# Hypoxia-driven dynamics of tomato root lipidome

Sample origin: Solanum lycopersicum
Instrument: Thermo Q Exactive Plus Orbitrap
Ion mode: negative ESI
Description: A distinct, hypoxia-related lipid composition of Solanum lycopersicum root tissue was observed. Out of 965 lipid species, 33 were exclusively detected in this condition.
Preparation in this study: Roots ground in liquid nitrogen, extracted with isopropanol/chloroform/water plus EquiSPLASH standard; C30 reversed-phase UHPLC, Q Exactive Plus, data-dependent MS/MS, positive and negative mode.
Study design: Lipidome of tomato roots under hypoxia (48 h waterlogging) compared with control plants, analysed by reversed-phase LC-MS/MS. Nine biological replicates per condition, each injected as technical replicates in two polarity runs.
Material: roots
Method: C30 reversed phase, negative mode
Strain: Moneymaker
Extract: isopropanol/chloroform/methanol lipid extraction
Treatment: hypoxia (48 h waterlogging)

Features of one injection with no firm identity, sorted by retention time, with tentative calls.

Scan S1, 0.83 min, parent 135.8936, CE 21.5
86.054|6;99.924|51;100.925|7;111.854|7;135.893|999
Reads as inorganic or metal-containing ion. Estimated probability 0.65.

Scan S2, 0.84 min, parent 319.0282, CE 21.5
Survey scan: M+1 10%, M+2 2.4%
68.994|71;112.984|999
The ion is C9H12NaO11-. This ion alone may not settle the call.

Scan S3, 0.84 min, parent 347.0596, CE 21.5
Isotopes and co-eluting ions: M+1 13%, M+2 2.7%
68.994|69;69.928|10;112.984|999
Tentative composition C11H14F3O9-. This ion alone may not settle the call.

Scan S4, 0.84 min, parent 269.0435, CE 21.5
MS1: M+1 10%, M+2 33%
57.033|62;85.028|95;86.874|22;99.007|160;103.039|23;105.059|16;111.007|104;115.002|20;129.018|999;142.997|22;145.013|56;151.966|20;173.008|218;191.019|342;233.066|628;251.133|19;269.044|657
Tentative composition C9H14ClO7-.

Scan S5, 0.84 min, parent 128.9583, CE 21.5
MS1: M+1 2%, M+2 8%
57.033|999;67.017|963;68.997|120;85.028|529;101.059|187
Reads as inorganic or metal-containing ion. This scan alone may not settle the call. Estimated probability 0.78.

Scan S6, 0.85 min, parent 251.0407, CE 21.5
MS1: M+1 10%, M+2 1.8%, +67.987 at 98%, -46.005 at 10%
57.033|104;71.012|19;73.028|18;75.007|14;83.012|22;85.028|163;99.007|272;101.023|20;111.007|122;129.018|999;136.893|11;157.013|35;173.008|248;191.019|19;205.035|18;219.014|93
The ion is C8H11O9-.

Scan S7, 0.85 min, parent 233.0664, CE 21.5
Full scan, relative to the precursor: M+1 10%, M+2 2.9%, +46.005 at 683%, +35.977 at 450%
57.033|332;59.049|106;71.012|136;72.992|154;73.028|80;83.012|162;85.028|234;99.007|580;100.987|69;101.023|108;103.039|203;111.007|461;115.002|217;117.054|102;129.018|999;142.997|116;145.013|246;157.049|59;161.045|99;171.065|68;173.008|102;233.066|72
Ion C9H13O7-, likely [M-H]- of C9H14O7; structure open.

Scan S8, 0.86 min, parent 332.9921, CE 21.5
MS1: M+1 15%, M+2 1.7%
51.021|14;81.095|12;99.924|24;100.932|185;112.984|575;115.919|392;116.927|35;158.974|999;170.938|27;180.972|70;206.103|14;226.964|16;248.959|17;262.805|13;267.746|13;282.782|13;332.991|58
Reads as inorganic or metal-containing ion. Estimated probability 0.80.

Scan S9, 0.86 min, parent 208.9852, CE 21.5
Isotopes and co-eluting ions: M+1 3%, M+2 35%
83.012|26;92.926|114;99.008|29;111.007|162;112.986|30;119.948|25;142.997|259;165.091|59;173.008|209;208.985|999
The ion is C6H6ClO6-. This scan alone may not settle the call.

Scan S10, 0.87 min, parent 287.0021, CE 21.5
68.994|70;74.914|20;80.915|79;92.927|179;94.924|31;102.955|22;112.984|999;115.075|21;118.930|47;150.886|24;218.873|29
Reads as inorganic or metal-containing ion. Estimated probability 0.80.

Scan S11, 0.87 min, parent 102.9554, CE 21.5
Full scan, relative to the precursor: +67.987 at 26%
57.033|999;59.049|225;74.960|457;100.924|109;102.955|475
Reads as inorganic or metal-containing ion. This scan alone may not settle the call. Estimated probability 0.78.

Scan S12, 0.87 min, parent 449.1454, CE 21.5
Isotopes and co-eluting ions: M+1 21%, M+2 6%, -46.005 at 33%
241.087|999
The ion is C22H25O10-. This scan alone may not settle the call. Estimated probability 0.94.
Assigned peaks: 241.087 C15H13O3-

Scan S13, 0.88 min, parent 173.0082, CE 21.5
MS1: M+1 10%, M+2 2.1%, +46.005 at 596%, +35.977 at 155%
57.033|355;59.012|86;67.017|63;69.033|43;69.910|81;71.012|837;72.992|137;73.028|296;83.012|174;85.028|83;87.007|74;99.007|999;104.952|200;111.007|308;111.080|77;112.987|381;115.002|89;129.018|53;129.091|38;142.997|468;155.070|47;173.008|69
Neutral losses: CH2O to 142.997, C2H4O2 to 112.987, C2H2O3 to 99.007. No formula scored well. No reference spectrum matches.

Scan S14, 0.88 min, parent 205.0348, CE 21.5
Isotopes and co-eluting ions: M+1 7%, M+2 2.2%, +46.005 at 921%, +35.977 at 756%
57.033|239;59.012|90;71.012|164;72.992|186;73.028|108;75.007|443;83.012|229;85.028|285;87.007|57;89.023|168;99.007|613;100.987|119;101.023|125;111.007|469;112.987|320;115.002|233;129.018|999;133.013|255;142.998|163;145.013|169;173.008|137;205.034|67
Tentative composition C7H9O7-. This ion alone may not settle the call.

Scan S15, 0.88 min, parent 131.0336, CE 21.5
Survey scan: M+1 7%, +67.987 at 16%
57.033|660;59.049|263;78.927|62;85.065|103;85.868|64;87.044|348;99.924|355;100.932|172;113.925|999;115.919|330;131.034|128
Neutral losses: CO2 to 87.044, C2H2O3 to 57.033. No formula scored well. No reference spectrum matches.
